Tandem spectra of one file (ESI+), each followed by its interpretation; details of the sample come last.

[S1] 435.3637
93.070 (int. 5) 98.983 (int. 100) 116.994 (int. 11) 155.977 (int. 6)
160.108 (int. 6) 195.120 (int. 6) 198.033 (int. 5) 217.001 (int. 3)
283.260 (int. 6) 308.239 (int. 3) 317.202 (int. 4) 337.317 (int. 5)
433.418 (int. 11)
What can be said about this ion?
C24H52O4P+; most likely C24H51O4P as [M+H]+. No structure assigned. Likely class: Organic phosphoric acids and derivatives. Estimated probability 0.88. Elutes at 12.0 min.
Peak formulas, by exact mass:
- m/z 98.983 H4O4P+
- m/z 93.070 C7H9+
Chance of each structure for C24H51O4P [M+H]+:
- Tris(2-ethylhexyl)phosphate, CCCCC(CC)COP(=O)(OCC(CC)CCCC)OCC(CC)CCCC (0.30)
- dodecyl dihexyl phosphate, CCCCCCCCCCCCOP(=O)(OCCCCCC)OCCCCCC (0.05)
- other (0.65)

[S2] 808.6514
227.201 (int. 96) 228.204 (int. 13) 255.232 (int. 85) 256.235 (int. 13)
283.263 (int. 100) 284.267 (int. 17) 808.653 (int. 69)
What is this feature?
[M+NH4]+ of C44H86O11; a weak lead is CCCCCCCCCCCCCCCC(=O)OCCOCCOCCOCCOCCOCCOCCOCCOC(=O)CCCCCCCCCCC or something close to it. Likely class: Glycerolipids. Estimated probability 0.55. Elutes at 8.5 min.
Peak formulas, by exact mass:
- m/z 808.653 C44H90NO11+ precursor
- m/z 283.263 C18H35O2+
- m/z 255.232 C16H31O2+
- m/z 227.201 C14H27O2+
Chance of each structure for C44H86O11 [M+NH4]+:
- CCCCCCCCCCCCCCCC(=O)OCCOCCOCCOCCOCCOCCOCCOCCOC(=O)CCCCCCCCCCC (0.55)
- CCCCCCCCCCCCCCCCCC(=O)OCCOCCOCCOCCOCCOCCOCCOCCOC(=O)CCCCCCCCC (0.04)
- CCCCCCCCCCCCCC(=O)OCCOCCOCCOCCOCCOCCOCCOCCOC(=O)CCCCCCCCCCCCC (in silico) (0.03)
- other (0.38)

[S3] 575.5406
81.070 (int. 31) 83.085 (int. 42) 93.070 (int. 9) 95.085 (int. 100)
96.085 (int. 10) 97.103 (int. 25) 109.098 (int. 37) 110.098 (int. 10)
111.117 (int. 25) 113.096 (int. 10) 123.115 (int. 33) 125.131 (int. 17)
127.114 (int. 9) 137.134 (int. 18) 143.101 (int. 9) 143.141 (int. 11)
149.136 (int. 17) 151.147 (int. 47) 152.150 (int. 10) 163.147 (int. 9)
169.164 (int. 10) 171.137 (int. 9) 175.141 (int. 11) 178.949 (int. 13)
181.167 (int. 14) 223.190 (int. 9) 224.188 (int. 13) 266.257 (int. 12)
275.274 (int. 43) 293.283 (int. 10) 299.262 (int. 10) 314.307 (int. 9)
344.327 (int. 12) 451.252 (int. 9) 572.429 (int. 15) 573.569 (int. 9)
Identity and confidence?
Candidate ion formulas, none certain: C38H71O3+ (45% of fragment height). If right, neutral C38H70O3, [M+H]+. If C38H71O3+: peaks explained: 293.283 C20H37O+, 275.274 C20H35+, 171.137 C10H19O2+, 163.147 C12H19+, 151.147 C11H19+, 113.096 C7H13O+, 111.117 C8H15+, 95.085 C7H11+, 93.070 C7H9+, 83.085 C6H11+, 81.070 C6H9+. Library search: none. Elutes at 10.0 min.

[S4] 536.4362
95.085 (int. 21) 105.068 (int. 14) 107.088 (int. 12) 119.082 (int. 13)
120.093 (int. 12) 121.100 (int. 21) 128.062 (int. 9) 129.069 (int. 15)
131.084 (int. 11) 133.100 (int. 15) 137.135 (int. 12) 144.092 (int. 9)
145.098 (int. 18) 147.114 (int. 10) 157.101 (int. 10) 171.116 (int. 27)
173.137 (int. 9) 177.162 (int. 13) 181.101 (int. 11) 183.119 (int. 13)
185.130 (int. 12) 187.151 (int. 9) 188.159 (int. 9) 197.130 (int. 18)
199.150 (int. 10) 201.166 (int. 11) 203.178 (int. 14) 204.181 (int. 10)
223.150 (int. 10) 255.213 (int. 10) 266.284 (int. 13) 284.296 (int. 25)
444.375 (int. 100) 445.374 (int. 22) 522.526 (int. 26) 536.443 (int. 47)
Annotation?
Mass differences fit C3H9NO2 to 445.374. By mass alone: 171.116 C13H15+, 157.101 C12H13+, 129.069 C10H9+, 95.085 C7H11+. No confident formula. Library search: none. Elutes at 9.2 min.

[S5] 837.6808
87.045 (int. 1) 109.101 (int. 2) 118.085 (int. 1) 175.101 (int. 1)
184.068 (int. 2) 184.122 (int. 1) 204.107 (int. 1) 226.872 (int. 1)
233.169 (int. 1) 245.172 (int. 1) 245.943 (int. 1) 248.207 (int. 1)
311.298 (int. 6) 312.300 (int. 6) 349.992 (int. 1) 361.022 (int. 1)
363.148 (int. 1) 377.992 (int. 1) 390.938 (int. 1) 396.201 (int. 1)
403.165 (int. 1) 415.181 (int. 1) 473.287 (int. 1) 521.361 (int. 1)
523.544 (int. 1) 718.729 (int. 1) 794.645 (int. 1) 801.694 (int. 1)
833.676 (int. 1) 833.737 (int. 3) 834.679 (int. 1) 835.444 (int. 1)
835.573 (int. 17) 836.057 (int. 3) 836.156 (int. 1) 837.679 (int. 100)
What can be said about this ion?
Tentative composition C48H94NaO9+. Another ion of the same compound would help confirm this. Elutes at 12.0 min.

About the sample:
Species: Homo sapiens
Instrument: maXis
Preparation in this study: Swab heads extracted with 90% ethanol, sonicated, dried and resuspended; RP-HPLC (Kinetex C18) with Bruker Impact HD qTOF, positive ESI, data-dependent MS/MS, 13 min gradient.
Run details: method: RP C18 LC-MS/MS positive, maXis qTOF; extract: 90% ethanol; material: feces (swab extract)
Title: AMG 500 antibiotics 09222016
